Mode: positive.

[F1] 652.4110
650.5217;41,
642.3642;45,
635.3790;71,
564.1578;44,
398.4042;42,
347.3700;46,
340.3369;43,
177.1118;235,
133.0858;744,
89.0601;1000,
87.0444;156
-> [M+NH4]+ of C28H58O15, probably HO-PEG14-OH, OCCOCCOCCOCCOCCOCCOCCOCCOCCOCCOCCOCCOCCOCCO. Class: Organooxygen compounds. Confidence 0.84. RT 4.4 min.
Candidates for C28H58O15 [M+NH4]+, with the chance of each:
  HO-PEG14-OH, OCCOCCOCCOCCOCCOCCOCCOCCOCCOCCOCCOCCOCCOCCO 0.84
  something else 0.16

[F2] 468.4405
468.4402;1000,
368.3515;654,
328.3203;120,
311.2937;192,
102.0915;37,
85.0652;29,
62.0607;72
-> [M+H]+ of C29H57NO3; probably CCCCCCCCCCCCCCCCCC(=O)OCCN1C(C)(C)CC(O)CC1(C)C or a near isomer. Class: Fatty Acyls. Confidence 0.71. RT 7.6 min.
Candidates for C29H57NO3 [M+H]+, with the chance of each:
  CCCCCCCCCCCCCCCCCC(=O)OCCN1C(C)(C)CC(O)CC1(C)C 0.71
  something else 0.29

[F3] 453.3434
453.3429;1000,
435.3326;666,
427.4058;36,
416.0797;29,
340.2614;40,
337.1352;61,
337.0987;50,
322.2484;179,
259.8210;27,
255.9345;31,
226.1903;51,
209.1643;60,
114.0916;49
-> [M+H]+ of C24H44N4O4; best candidate, uncertain: O=C1CCCCCNC(=O)CCCCCNC(=O)CCCCCNC(=O)CCCCCN1. Confidence 0.61. RT 4.3 min.
Candidates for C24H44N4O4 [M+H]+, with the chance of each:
  O=C1CCCCCNC(=O)CCCCCNC(=O)CCCCCNC(=O)CCCCCN1 0.61
  something else 0.39

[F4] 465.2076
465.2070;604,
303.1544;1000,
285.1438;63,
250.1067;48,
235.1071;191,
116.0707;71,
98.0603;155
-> [M+H]+ of C19H32N2O11; a weak lead is COC1=C(NC(CCC(N)=O)COC2OC(CO)C(O)C(O)C2O)CC(O)(CO)CC1=O or something close to it. Confidence 0.51. RT 1.9 min.
Candidates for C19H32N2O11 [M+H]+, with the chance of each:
  COC1=C(NC(CCC(N)=O)COC2OC(CO)C(O)C(O)C2O)CC(O)(CO)CC1=O 0.26
  COC1=C(NC(CCC(N)=O)COC2C(CO)OC(O)C(O)C2O)CC(O)(CO)CC1=O 0.13
  something else 0.61

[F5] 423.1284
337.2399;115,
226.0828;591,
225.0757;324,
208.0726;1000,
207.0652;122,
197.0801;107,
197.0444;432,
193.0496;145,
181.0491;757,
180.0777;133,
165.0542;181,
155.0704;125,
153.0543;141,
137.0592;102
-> [M+H]+ of C20H22O10; a weak lead is COc1cc(C(=O)C(CO)Oc2c(OC)cc(C(=O)O)cc2OC)cc(OC)c1O or something close to it. Confidence 0.52. RT 5.1 min.
Candidates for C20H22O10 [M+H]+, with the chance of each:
  COc1cc(C(=O)C(CO)Oc2c(OC)cc(C(=O)O)cc2OC)cc(OC)c1O 0.46
  something else 0.54

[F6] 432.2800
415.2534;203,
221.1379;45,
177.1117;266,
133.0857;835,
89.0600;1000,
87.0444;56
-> [M+NH4]+ of C18H38O10, probably Nonaethylene glycol, OCCOCCOCCOCCOCCOCCOCCOCCOCCO. Class: Organooxygen compounds. Confidence 0.88. RT 3.9 min.
Candidates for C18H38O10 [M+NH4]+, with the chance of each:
  Nonaethylene glycol, OCCOCCOCCOCCOCCOCCOCCOCCOCCO 0.88
  something else 0.12

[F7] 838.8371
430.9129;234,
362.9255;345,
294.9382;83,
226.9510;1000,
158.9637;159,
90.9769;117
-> Likely salt cluster ion: C12H8O20F6Na11+. A better scan would help confirm this. Confidence 0.88. RT 1.8 min.

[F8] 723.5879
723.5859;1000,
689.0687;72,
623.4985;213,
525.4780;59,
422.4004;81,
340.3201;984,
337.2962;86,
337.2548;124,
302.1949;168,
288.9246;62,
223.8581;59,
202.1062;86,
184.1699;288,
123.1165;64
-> Best ion formula, uncertain: C42H79N2O7+. Confidence 0.62. RT 7.3 min.

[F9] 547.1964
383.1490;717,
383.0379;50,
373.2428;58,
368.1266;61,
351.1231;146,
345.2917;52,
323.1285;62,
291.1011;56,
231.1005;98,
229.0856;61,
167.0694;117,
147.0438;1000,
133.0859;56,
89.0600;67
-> Likely formula C31H30O9 ([M+H]+, ion C31H31O9+). Confidence 0.71. RT 7.1 min.

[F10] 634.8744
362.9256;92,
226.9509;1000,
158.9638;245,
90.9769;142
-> Reads as inorganic or metal-containing ion. Confidence 0.80. RT 1.8 min.

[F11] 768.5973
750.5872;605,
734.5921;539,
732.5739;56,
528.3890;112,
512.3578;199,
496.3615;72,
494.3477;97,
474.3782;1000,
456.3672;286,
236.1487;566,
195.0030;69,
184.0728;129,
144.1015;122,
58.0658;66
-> Mass differences fit H2O to 750.5872. Fragments with one fitting formula: 58.0658 C3H8N+. RT 7.8 min.

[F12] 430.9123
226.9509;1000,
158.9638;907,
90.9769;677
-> Reads as inorganic or metal-containing ion. Confidence 0.80. RT 1.8 min.

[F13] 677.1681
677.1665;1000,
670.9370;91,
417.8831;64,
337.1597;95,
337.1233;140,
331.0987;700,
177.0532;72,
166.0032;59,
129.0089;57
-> [M+Na]+ of C29H34O17; a weak lead is Monoxerutin, CC1OC(OCC2OC(Oc3c(-c4ccc(O)c(O)c4)oc4cc(OCCO)cc(O)c4c3=O)C(O)C(O)C2O)C(O)C(O)C1O or something close to it. Class: Flavonoids. Confidence 0.68. RT 4.6 min.
Candidates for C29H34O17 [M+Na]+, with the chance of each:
  Monoxerutin, CC1OC(OCC2OC(Oc3c(-c4ccc(O)c(O)c4)oc4cc(OCCO)cc(O)c4c3=O)C(O)C(O)C2O)C(O)C(O)C1O 0.68
  something else 0.32

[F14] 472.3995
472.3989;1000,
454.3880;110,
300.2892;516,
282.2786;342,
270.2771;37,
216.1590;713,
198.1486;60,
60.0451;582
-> Tentatively the lipid Cer 27:1;O4 (C27H53NO5, [M+H]+). Confidence 0.66. RT 7.4 min.

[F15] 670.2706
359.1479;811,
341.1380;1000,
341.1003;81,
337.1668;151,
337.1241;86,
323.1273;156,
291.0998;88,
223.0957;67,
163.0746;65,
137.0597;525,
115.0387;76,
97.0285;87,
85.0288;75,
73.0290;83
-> [M+NH4]+ of C31H40O15; a weak lead is Matairesinol 4'-[apiosyl-(1->2)-glucoside], COc1cc(CC2C(=O)OCC2Cc2ccc(OC3OC(CO)C(O)C(O)C3OC3OCC(O)(CO)C3O)c(OC)c2)ccc1O or something close to it. Class: Lignan glycosides. Confidence 0.52. RT 4.8 min.

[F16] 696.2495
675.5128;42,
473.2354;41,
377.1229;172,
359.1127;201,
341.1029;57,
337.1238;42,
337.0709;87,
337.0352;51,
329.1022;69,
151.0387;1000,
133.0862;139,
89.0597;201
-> Formula candidates: C32H42NO16+ (score 0.52, explains 74%). Fragments with one fitting formula: 133.0862 C6H13O3+, 89.0597 C4H9O2+. RT 4.4 min.

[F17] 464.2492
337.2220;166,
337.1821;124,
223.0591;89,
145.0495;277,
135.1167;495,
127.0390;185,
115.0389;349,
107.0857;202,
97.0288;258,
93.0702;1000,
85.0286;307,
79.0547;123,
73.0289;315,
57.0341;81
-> [M+NH4]+ of C21H34O10; a weak lead is CC1(C)C2C=C(COC3OC(COC4OCC(O)(CO)C4O)C(O)C(O)C3O)CC1C2 or something close to it. Class: Prenol lipids. Confidence 0.51. RT 5.0 min.
Candidates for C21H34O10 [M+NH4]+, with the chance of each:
  CC1(C)C2CC=C(COC3OC(COC4OCC(O)(CO)C4O)C(O)C(O)C3O)C1C2 0.07
  CC1(C)C2CC=C(COC3OC(COC4OC(CO)C(O)C4O)C(O)C(O)C3O)C1C2 0.06
  CC1(C)C2C=C(COC3OC(COC4OCC(O)(CO)C4O)C(O)C(O)C3O)CC1C2 0.06
  CC1(C)C2CC=C(COC3OC(COC4OCC(O)C(O)C4O)C(O)C(O)C3O)C1C2 0.05
  something else 0.76

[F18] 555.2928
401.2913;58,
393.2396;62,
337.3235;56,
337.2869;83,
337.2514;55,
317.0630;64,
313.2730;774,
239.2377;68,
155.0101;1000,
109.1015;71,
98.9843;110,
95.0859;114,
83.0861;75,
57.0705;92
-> Likely the lipid LPI 16:0 (C25H49O12P, [M+H-H2O]+). Confidence 0.71. RT 6.8 min.

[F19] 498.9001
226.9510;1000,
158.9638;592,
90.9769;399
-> Likely salt cluster ion: C7H3O10F6Na6+. Confidence 0.96. RT 1.8 min.

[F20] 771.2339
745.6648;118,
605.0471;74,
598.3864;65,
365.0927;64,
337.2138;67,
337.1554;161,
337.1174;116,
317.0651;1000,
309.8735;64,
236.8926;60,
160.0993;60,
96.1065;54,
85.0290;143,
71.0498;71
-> [M+H]+ of C34H42O20; a weak lead is COc1cc(-c2oc3cc(OC4OC(COC5OC(C)C(O)C(O)C5O)C(O)C(O)C4O)cc(O)c3c(=O)c2OC2OC(C)C(O)C(O)C2O)ccc1O or something close to it. Class: Flavonoids. Confidence 0.51. RT 4.3 min.

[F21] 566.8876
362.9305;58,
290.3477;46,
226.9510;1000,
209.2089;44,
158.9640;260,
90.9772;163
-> Reads as inorganic or metal-containing ion. Confidence 0.80. RT 1.8 min.

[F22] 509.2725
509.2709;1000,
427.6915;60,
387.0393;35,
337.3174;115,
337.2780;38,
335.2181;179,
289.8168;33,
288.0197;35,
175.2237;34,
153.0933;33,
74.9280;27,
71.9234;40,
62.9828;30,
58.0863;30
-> Best ion formula, uncertain: C25H42NaO9+. A better scan would help confirm this. RT 6.2 min.

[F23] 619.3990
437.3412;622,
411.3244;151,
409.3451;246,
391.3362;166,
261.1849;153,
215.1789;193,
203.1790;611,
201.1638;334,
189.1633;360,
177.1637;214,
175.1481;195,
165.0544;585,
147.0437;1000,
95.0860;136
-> [M+H]+ of C39H54O6; a weak lead is 3-O-cis-Coumaroylmaslinic acid, CC1(C)CCC2(C(=O)O)CCC3(C)C(=CCC4C5(C)CC(O)C(OC(=O)C=Cc6ccc(O)cc6)C(C)(C)C5CCC43C)C2C1 or something close to it. Class: Prenol lipids. Confidence 0.52. RT 7.4 min.
Candidates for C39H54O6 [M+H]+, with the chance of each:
  3-O-cis-Coumaroylmaslinic acid, CC1(C)CCC2(C(=O)O)CCC3(C)C(=CCC4C5(C)CC(O)C(OC(=O)C=Cc6ccc(O)cc6)C(C)(C)C5CCC43C)C2C1 0.17
  CC1CCC2(C(=O)O)CCC3(C)C(=CCC4C5(C)CC(O)C(OC(=O)C=Cc6ccc(O)cc6)C(C)(C)C5CCC43C)C2C1C 0.09
  something else 0.74

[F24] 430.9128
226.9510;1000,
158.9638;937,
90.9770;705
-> Reads as inorganic or metal-containing ion. Confidence 0.80. RT 1.8 min.

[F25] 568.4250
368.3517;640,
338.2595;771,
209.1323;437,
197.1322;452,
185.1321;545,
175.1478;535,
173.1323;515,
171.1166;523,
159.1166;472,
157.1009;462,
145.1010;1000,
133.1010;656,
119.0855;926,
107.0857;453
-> Fragments with one fitting formula: 145.1010 C11H13+, 133.1010 C10H13+, 119.0855 C9H11+. RT 7.8 min.

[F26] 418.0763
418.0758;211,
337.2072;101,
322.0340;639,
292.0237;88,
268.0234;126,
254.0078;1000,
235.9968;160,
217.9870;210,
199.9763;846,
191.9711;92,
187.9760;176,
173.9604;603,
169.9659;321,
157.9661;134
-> Likely iron adduct ion: FeC12H26O12+. Confidence 0.80. RT 1.9 min.

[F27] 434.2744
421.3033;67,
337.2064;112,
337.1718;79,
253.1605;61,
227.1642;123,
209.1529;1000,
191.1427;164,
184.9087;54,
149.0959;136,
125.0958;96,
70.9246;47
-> Likely formula C21H36O8 ([M+NH4]+, ion C21H40NO8+). Confidence 0.80. RT 4.0 min.

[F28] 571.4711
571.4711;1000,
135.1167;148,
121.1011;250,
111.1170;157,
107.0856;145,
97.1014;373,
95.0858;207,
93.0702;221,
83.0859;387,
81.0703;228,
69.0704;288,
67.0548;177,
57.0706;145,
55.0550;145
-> Best ion formula, uncertain: C37H63O4+. RT 7.7 min.

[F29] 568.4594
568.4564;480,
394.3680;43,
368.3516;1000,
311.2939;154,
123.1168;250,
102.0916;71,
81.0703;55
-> Likely formula C33H61NO6 ([M+H]+, ion C33H62NO6+). Class: Fatty Acyls. A better scan would help confirm this. Confidence 0.83. RT 7.7 min.
Candidates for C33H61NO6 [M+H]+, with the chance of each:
  CCCCCCCCCCCCCCCCCC(=O)OCCN1C(C)(C)CC(OC(=O)CCC(=O)O)CC1(C)C (in silico) 0.18
  something else 0.82

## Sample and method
Source: Strelitzia
MS platform: Orbitrap Fusion
Study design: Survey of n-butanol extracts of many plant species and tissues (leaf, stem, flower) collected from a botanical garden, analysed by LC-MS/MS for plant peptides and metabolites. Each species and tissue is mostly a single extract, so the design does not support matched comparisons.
Material: stem
Setting: botanical garden, adult live plants
Data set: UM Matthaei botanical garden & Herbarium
Tags: Plant peptides
